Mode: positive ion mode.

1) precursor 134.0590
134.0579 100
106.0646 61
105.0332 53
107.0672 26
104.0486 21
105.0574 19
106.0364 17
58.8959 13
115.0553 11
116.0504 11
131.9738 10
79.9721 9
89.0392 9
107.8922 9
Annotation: Neutral losses: CO to 106.0646, CH2O to 104.0486. By mass alone: 116.0504 C8H6N+, 106.0646 C7H8N+, 89.0392 C7H5+. Eluted at 3.0 min.

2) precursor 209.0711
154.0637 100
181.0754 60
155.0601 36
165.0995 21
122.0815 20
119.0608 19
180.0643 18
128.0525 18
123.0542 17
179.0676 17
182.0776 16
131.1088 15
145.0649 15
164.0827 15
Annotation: Ion formula probably C13H9N2O+. Much of the strong signal is not assigned to this ion. Eluted at 3.2 min.

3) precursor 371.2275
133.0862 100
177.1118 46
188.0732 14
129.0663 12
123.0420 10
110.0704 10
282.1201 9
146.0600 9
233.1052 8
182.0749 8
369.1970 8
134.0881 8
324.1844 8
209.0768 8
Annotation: Tentatively Octaethylene glycol, OCCOCCOCCOCCOCCOCCOCCOCCO (C16H34O9, [M+H]+). This ion alone may not settle the call. Estimated probability 0.52. Eluted at 3.1 min.
Fragment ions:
  m/z 133.0862 C6H13O3+
  m/z 177.1118 C8H17O4+

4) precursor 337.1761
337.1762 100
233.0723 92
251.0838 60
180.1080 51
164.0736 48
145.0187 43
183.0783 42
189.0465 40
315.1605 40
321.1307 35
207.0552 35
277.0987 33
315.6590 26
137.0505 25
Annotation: Not annotated. Eluted at 4.2 min.

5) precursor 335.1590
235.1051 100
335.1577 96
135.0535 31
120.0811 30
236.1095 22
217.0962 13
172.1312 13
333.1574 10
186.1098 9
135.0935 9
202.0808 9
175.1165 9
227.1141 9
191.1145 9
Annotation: By mass alone: 120.0811 C8H10N+. Commonly read as 120.0811 (phenylalanine immonium), though other structures fit. Eluted at 3.1 min.

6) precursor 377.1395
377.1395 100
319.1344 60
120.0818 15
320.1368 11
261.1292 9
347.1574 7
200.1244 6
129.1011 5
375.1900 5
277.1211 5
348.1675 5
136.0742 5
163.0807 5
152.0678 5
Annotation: By mass alone: 120.0818 C8H10N+. Commonly read as 120.0818 (phenylalanine immonium), though other structures fit. Eluted at 3.0 min.

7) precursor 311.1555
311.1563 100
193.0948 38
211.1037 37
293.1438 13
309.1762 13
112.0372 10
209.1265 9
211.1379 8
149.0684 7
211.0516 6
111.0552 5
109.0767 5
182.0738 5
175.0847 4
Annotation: Neutral losses: H2O to 293.1438. By mass alone: 111.0552 C5H7N2O+, 109.0767 C6H9N2+. Eluted at 2.8 min.

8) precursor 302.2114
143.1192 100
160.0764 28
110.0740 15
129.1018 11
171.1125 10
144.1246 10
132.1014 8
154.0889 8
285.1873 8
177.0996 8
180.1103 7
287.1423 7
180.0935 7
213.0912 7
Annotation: Ion formula probably C19H28NO2+. Much of the strong signal is not assigned to this ion. Eluted at 3.6 min.

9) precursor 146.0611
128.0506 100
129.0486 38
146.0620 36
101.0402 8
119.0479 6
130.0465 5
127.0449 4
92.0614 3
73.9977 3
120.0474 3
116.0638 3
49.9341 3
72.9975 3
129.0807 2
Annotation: Ion formula probably C9H8NO+. A better scan would help confirm this. Eluted at 3.4 min.

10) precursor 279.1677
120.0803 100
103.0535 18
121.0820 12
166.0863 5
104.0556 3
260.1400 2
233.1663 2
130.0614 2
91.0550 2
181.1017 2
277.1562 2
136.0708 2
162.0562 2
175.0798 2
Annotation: [M+H]+ of C15H22N2O3; a weak lead is 2-[[(2S)-2-amino-3-phenylpropanoyl]amino]hexanoic acid, CCCCC(NC(=O)C(N)Cc1ccccc1)C(=O)O or something close to it. Likely class: Carboxylic acids and derivatives. Estimated probability 0.52. Eluted at 3.0 min.
Fragment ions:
  m/z 103.0535 C8H7+
  m/z 120.0803 C8H10N+
  m/z 166.0863 C9H12NO2+

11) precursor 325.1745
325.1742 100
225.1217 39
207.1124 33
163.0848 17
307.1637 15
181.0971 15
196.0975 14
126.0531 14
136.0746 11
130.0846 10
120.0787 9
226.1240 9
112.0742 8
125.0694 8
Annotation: Tentative formulas, best first: C16H25N2O5+ (79% of fragment height). If right, neutral C16H24N2O5, [M+H]+. Under C16H25N2O5+: fragments: 307.1637 C16H23N2O4+, 225.1217 C11H17N2O3+, 207.1124 C11H15N2O2+, 196.0975 C10H14NO3+, 181.0971 C9H13N2O2+, 163.0848 C9H11N2O+, 136.0746 C8H10NO+, 130.0846 C6H12NO2+, 125.0694 C6H9N2O+, 112.0742 C6H10NO+. Neutral losses: H2O to 307.1637. Eluted at 3.1 min.

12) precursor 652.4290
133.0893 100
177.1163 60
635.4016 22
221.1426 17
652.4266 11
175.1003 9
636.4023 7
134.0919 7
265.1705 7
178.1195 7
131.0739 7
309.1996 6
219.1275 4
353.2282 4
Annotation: Ion formula probably C32H62NO12+. The call may need more than this one scan. Estimated probability 0.61. Eluted at 4.2 min.
Fragment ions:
  m/z 635.4016 C32H59O12+ loss of NH3
  m/z 652.4266 C32H62NO12+ (precursor)

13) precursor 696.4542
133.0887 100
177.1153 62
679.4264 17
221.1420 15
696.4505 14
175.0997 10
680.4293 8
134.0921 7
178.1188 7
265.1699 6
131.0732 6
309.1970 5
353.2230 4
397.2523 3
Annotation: Tentative formulas, best first: C38H67NO8P+ (97% of fragment height). Neutral losses: NH3 to 679.4264. Eluted at 4.3 min.

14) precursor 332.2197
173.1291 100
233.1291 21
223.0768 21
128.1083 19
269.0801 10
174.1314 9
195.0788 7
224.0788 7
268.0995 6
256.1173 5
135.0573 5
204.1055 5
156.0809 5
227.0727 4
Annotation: Likely formula C15H29N3O5 ([M+H]+, ion C15H30N3O5+). A better scan would help confirm this. Estimated probability 0.91. Eluted at 3.3 min.
Fragment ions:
  m/z 156.0809 C11H10N+
  m/z 173.1291 C8H17N2O2+
  m/z 233.1291 C13H17N2O2+ loss of C2H13NO3

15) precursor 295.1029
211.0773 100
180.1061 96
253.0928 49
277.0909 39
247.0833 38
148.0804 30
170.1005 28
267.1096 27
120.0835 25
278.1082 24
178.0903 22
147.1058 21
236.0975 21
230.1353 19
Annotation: Neutral losses: H2O to 277.0909, C2H2O to 253.0928. Eluted at 4.4 min.

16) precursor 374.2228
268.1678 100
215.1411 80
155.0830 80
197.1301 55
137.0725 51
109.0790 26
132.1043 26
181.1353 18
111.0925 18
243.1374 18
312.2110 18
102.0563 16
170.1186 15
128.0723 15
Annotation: By mass alone: 111.0925 C6H11N2+. Eluted at 3.5 min.

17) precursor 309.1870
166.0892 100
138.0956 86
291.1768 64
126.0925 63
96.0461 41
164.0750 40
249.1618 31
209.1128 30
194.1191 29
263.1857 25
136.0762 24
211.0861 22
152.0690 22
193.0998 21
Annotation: Neutral losses: H2O to 291.1768. Eluted at 4.2 min.

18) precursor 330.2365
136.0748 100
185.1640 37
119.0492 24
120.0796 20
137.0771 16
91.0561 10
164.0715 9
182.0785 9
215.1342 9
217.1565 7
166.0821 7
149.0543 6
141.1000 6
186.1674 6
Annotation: Ion formula probably C16H32N3O4+. A better scan would help confirm this. Estimated probability 0.54. Eluted at 3.0 min.
Fragment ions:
  m/z 119.0492 C8H7O+
  m/z 120.0796 C8H10N+
  m/z 136.0748 C8H10NO+
  m/z 149.0543 C4H9N2O4+
  m/z 164.0715 C9H10NO2+
  m/z 166.0821 C4H12N3O4+
  m/z 185.1640 C10H21N2O+
Possible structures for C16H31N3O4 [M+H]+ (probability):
  Val-Val-Ile, CCC(C)C(NC(=O)C(NC(=O)C(N)C(C)C)C(C)C)C(=O)O (0.17)
  something else (0.83)

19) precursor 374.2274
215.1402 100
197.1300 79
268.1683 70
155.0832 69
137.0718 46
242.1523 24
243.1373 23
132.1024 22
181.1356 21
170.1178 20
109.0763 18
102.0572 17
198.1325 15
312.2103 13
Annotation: Likely formula C17H31N3O6 ([M+H]+, ion C17H32N3O6+). Estimated probability 0.86. Eluted at 3.5 min.
Fragment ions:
  m/z 109.0763 C6H9N2+
  m/z 132.1024 C6H14NO2+
  m/z 137.0718 C7H9N2O+
  m/z 170.1178 C9H16NO2+
  m/z 215.1402 C10H19N2O3+
  m/z 242.1523 C16H20NO+
  m/z 243.1373 C16H19O2+

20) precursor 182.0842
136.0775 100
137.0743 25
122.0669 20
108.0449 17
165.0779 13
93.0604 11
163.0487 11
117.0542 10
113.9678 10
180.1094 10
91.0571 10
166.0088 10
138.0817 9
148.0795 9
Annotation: Ion formula probably C6H16NO3S+. Eluted at 4.2 min.

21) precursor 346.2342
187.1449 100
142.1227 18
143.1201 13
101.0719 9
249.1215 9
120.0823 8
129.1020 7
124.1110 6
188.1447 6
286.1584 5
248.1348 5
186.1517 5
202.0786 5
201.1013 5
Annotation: Likely formula C16H31N3O5 ([M+H]+, ion C16H32N3O5+). Likely class: Polypeptides. A better scan would help confirm this. Estimated probability 0.90. Eluted at 3.3 min.
Fragment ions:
  m/z 101.0719 C4H9N2O+
  m/z 124.1110 C8H14N+
  m/z 129.1020 C6H13N2O+
  m/z 142.1227 C8H16NO+
  m/z 187.1449 C9H19N2O2+
Possible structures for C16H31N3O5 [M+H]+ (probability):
  Thr-Ile-Leu, CCC(C)C(NC(=O)C(N)C(C)O)C(=O)NC(CC(C)C)C(=O)O (0.09)
  Thr-Ile-Ile, CCC(C)C(NC(=O)C(NC(=O)C(N)C(C)O)C(C)CC)C(=O)O (0.07)
  Thr-Leu-Ile, CCC(C)C(NC(=O)C(CC(C)C)NC(=O)C(N)C(C)O)C(=O)O (0.05)
  Thr-Leu-Leu, CC(C)CC(NC(=O)C(CC(C)C)NC(=O)C(N)C(C)O)C(=O)O (0.04)
  something else (0.75)

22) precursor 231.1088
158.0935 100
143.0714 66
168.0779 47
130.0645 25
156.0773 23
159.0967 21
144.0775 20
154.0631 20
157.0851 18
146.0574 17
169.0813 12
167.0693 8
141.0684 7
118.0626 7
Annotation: Neutral losses: C2H5NO2 to 156.0773. Eluted at 2.7 min.

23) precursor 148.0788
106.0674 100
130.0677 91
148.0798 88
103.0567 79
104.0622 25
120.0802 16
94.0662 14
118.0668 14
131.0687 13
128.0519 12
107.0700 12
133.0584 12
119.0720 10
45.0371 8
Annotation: Ion formula probably C6H14NOS+. The call may need more than this one scan. Estimated probability 0.63. Eluted at 3.9 min.
Fragment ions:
  m/z 94.0662 C6H8N+ loss of H6OS
  m/z 103.0567 C5H11S+ loss of CH3NO
  m/z 106.0674 C4H12NS+ loss of C2H2O
  m/z 130.0677 C6H12NS+ loss of H2O
  m/z 148.0798 C6H14NOS+ (precursor)

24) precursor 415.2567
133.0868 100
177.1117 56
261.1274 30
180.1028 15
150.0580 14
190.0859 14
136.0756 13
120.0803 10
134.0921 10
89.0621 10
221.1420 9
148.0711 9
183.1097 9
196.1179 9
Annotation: By mass alone: 120.0803 C8H10N+. Eluted at 3.4 min.

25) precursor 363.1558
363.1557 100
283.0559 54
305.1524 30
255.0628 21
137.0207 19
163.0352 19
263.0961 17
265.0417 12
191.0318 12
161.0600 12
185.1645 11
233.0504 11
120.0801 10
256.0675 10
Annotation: Not annotated. Eluted at 2.8 min.

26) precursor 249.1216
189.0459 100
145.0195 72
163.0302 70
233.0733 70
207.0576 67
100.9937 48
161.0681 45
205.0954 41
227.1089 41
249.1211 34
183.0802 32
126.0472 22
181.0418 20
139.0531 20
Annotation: Reads as calcium adduct ion (CaC10H24NOCl+). Estimated probability 0.53. Eluted at 3.6 min.

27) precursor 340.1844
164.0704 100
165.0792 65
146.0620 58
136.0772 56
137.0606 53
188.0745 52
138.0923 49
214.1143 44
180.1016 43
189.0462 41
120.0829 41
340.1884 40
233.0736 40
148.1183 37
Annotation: By mass alone: 138.0923 C8H12NO+, 137.0606 C8H9O2+. Eluted at 4.2 min.

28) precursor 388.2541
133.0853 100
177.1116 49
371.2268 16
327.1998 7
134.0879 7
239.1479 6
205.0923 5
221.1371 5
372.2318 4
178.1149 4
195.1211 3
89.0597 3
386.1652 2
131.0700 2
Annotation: Likely Octaethylene glycol, OCCOCCOCCOCCOCCOCCOCCOCCO (C16H34O9, [M+NH4]+). Likely class: Organooxygen compounds. Estimated probability 0.89. Eluted at 3.1 min.
Fragment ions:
  m/z 133.0853 C6H13O3+
  m/z 177.1116 C8H17O4+
  m/z 239.1479 C10H23O6+
  m/z 327.1998 C14H31O8+ loss of C2H7NO
  m/z 371.2268 C16H35O9+ loss of NH3
Possible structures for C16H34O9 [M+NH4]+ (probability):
  Octaethylene glycol, OCCOCCOCCOCCOCCOCCOCCOCCO (0.89)
  something else (0.11)

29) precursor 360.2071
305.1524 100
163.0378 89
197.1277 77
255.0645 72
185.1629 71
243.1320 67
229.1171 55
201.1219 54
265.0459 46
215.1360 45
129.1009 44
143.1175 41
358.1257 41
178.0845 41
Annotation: Unknown. Eluted at 3.0 min.

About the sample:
Listed for the study as a whole: Homo sapiens, Rattus norvegicus
MS platform: maXis
Preparation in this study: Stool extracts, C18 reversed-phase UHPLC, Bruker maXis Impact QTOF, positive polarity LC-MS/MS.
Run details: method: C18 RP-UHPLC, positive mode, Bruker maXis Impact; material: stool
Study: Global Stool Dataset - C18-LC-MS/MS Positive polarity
Tags: Stool
Accession: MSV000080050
